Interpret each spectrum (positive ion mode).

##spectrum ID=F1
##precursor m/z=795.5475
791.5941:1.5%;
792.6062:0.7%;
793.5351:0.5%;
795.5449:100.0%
Tentative composition C39H80NaO14+. Another ion of the same compound would help confirm this. Eluted at 6.5 min.

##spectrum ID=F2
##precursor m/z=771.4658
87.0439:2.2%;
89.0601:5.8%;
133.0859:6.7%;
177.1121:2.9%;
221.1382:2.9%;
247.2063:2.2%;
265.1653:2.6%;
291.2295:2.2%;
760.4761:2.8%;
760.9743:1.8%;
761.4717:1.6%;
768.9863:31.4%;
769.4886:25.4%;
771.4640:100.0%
Low-mass fragments fit 133.0859 C6H13O3+, 89.0601 C4H9O2+, 87.0439 C4H7O2+. Commonly read as 133.0859 (polyethylene glycol unit), 89.0601 (polyethylene glycol unit), though other structures fit. Eluted at 6.1 min.

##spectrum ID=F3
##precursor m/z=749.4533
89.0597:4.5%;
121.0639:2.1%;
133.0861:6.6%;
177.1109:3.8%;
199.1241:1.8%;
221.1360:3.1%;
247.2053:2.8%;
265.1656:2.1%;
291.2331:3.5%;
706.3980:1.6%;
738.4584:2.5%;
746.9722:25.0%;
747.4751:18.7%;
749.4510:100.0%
Low-mass fragments fit 133.0861 C6H13O3+, 89.0597 C4H9O2+. Commonly read as 133.0861 (polyethylene glycol unit), 89.0597 (polyethylene glycol unit), though other structures fit. Eluted at 6.1 min.

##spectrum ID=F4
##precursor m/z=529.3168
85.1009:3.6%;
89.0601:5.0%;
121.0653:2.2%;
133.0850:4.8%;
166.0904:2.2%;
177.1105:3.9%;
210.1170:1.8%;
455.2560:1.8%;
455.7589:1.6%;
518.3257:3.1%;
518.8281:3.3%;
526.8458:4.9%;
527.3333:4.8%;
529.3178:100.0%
Tentative composition C31H45O7+. A better scan would help confirm this. Eluted at 6.2 min.

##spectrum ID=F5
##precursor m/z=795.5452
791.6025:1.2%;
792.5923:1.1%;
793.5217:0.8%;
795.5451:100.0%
Tentative composition C39H80NaO14+. Another ion of the same compound would help confirm this. Eluted at 6.5 min.

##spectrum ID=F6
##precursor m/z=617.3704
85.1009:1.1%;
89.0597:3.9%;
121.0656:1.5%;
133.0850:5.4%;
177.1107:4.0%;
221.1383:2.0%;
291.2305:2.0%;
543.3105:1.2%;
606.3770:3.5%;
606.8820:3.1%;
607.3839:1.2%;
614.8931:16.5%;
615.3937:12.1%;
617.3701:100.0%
Low-mass fragments fit 121.0656 C8H9O+, 89.0597 C4H9O2+, 85.1009 C6H13+. Commonly read as 89.0597 (polyethylene glycol unit), though other structures fit. Eluted at 6.2 min.

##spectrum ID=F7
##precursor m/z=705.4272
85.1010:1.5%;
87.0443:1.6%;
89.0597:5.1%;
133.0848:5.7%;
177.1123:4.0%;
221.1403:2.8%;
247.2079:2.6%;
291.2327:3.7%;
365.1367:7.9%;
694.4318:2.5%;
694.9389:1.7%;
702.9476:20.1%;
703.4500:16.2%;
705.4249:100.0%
Low-mass fragments fit 89.0597 C4H9O2+, 87.0443 C4H7O2+, 85.1010 C6H13+. Commonly read as 89.0597 (polyethylene glycol unit), though other structures fit. Eluted at 6.1 min.

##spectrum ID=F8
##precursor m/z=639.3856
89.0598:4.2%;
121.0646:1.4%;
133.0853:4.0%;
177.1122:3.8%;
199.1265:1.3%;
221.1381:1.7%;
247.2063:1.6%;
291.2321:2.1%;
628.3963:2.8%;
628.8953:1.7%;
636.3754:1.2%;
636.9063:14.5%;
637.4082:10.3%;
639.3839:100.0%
Low-mass fragments fit 89.0598 C4H9O2+. Commonly read as 89.0598 (polyethylene glycol unit), though other structures fit. Eluted at 6.2 min.

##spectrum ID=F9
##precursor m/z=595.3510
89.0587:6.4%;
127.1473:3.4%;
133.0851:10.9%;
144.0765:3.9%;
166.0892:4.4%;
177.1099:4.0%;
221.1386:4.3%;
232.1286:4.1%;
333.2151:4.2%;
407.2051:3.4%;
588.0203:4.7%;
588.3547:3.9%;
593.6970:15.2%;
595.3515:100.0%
Low-mass fragments fit 144.0765 C5H10N3O2+, 127.1473 C9H19+, 89.0587 C4H9O2+. Commonly read as 89.0587 (polyethylene glycol unit), though other structures fit. Eluted at 6.1 min.

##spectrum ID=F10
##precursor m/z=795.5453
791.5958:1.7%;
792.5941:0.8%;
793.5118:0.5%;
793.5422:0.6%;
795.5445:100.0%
Tentative composition C39H80NaO14+. Another ion of the same compound would help confirm this. Eluted at 6.5 min.

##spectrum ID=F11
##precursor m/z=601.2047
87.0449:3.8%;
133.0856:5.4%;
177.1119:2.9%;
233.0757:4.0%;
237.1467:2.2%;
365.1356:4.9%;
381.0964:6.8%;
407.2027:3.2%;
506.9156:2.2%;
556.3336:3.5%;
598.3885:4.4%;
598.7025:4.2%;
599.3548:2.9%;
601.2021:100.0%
Tentative composition C32H34NaO10+. A better scan would help confirm this. Eluted at 6.3 min.

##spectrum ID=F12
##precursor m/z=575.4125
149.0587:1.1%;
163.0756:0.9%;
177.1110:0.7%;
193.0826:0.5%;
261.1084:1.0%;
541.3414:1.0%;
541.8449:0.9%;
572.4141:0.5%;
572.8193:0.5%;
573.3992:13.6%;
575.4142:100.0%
Tentative composition C29H60NaO9+. Another ion of the same compound would help confirm this. Eluted at 6.4 min.

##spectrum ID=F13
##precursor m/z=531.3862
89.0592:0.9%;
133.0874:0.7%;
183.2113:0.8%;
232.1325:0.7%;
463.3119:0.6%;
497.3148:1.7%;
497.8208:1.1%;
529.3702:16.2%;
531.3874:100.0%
Tentative composition C27H56NaO8+. Another ion of the same compound would help confirm this. Eluted at 6.4 min.

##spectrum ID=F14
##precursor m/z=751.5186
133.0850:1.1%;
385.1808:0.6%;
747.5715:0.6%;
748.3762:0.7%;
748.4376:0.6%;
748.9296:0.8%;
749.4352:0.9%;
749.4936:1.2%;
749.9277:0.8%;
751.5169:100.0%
Tentative composition C37H76NaO13+. Another ion of the same compound would help confirm this. Eluted at 6.4 min.

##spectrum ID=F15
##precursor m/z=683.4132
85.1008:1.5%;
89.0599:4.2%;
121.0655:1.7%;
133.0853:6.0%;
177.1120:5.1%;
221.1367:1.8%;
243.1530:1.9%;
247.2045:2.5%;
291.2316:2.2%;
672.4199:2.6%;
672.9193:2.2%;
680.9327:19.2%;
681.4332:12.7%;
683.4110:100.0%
Low-mass fragments fit 121.0655 C8H9O+, 89.0599 C4H9O2+, 85.1008 C6H13+. Commonly read as 89.0599 (polyethylene glycol unit), though other structures fit. Eluted at 6.1 min.

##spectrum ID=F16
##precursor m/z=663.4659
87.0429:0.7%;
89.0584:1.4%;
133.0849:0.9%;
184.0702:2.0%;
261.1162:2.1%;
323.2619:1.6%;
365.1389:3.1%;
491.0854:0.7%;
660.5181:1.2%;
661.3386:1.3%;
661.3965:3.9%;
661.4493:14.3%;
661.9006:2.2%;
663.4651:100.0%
Tentative composition C33H68NaO11+. Another ion of the same compound would help confirm this. Eluted at 6.4 min.

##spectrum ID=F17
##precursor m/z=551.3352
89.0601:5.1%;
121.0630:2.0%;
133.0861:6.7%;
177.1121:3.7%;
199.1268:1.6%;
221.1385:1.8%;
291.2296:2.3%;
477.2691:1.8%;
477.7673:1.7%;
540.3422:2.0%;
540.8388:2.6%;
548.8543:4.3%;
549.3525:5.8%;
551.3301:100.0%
Low-mass fragments fit 133.0861 C6H13O3+, 89.0601 C4H9O2+. Commonly read as 133.0861 (polyethylene glycol unit), 89.0601 (polyethylene glycol unit), though other structures fit. Eluted at 6.2 min.

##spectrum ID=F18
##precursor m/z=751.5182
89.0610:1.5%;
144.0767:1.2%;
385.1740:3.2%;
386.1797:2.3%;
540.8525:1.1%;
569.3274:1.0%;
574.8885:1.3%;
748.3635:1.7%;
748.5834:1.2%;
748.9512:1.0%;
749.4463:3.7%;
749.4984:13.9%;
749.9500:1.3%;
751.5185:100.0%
Tentative composition C37H76NaO13+. Another ion of the same compound would help confirm this. Eluted at 6.3 min.

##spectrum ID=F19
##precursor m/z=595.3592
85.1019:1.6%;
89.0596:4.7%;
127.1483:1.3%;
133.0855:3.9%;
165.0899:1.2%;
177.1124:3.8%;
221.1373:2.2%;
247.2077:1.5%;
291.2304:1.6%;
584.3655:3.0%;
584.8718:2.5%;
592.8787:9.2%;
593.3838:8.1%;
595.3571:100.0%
Low-mass fragments fit 127.1483 C9H19+, 89.0596 C4H9O2+, 85.1019 C6H13+. Commonly read as 89.0596 (polyethylene glycol unit), though other structures fit. Eluted at 6.2 min.

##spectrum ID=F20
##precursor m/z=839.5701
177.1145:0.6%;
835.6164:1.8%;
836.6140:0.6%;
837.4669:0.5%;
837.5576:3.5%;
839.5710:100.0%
Tentative composition C41H84NaO15+. Another ion of the same compound would help confirm this. Eluted at 6.4 min.

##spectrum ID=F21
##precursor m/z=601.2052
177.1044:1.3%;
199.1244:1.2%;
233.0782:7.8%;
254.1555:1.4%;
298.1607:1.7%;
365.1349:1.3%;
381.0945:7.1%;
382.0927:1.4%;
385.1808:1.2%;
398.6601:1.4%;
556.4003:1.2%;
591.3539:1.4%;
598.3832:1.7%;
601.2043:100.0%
Tentative composition C32H34NaO10+. A better scan would help confirm this. Eluted at 6.3 min.

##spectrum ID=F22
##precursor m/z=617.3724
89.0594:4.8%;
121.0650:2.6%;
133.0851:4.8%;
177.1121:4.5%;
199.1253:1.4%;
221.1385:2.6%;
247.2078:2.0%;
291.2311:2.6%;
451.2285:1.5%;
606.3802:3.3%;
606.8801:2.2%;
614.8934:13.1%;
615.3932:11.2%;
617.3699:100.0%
Low-mass fragments fit 121.0650 C8H9O+, 89.0594 C4H9O2+. Commonly read as 89.0594 (polyethylene glycol unit), though other structures fit. Eluted at 6.2 min.

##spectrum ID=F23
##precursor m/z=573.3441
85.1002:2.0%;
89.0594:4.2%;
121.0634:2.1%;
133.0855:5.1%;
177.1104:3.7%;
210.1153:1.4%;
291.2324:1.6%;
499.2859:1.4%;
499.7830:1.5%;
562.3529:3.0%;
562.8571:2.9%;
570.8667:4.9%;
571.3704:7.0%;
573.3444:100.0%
Low-mass fragments fit 89.0594 C4H9O2+, 85.1002 C6H13+. Commonly read as 89.0594 (polyethylene glycol unit), though other structures fit. Eluted at 6.2 min.

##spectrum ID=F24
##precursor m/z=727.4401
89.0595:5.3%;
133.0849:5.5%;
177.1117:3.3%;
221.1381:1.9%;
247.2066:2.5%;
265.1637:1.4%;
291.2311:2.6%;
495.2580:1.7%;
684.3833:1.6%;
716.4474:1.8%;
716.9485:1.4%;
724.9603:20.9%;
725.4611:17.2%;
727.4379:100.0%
Low-mass fragments fit 89.0595 C4H9O2+. Commonly read as 89.0595 (polyethylene glycol unit), though other structures fit. Eluted at 6.1 min.

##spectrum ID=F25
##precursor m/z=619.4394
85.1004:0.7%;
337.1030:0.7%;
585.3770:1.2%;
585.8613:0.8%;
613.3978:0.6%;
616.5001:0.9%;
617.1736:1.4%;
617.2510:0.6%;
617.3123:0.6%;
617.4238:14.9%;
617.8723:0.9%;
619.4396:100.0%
Tentative composition C31H64NaO10+. Another ion of the same compound would help confirm this. Eluted at 6.4 min.

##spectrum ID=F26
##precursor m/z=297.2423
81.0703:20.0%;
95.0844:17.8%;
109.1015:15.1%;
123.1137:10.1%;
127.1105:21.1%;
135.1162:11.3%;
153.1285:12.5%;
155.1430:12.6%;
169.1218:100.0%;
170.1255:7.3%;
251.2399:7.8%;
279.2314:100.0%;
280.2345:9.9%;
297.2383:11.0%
Ion formula C18H33O3+; adduct and structure open. A better scan would help confirm this. Estimated probability 0.98. Eluted at 6.2 min.
Annotated peaks: m/z 279.2314 C18H31O2+ (H2O lost) | m/z 169.1218 C10H17O2+ (C8H16O lost) | m/z 155.1430 C10H19O+ (C8H14O2 lost) | m/z 135.1162 C10H15+ (C8H18O3 lost) | m/z 109.1015 C8H13+ (C10H20O3 lost) | m/z 95.0844 C7H11+ | m/z 81.0703 C6H9+

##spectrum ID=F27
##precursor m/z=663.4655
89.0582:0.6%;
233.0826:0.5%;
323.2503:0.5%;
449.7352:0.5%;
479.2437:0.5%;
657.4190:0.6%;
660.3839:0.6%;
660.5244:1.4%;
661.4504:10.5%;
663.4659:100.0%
Tentative composition C33H68NaO11+. Another ion of the same compound would help confirm this. Eluted at 6.4 min.

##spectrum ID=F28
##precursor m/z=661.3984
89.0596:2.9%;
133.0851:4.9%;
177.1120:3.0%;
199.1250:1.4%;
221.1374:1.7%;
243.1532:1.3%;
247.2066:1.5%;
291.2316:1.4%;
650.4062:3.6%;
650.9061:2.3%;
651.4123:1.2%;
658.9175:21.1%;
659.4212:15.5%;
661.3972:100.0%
Tentative composition C30H61O15+. Eluted at 6.2 min.

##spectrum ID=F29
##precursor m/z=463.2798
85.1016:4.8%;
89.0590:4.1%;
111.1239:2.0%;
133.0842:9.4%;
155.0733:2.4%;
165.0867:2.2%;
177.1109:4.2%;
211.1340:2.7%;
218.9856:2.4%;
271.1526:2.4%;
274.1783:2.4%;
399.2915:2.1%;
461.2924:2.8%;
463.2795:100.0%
Low-mass fragments fit 89.0590 C4H9O2+, 85.1016 C6H13+. Commonly read as 89.0590 (polyethylene glycol unit), though other structures fit. Eluted at 6.3 min.

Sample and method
Species: Homo sapiens
Mass spectrometer: maXis
Material: feces
Title: Danone fermentation study
Tags: fecal, fermentation, fermented foods
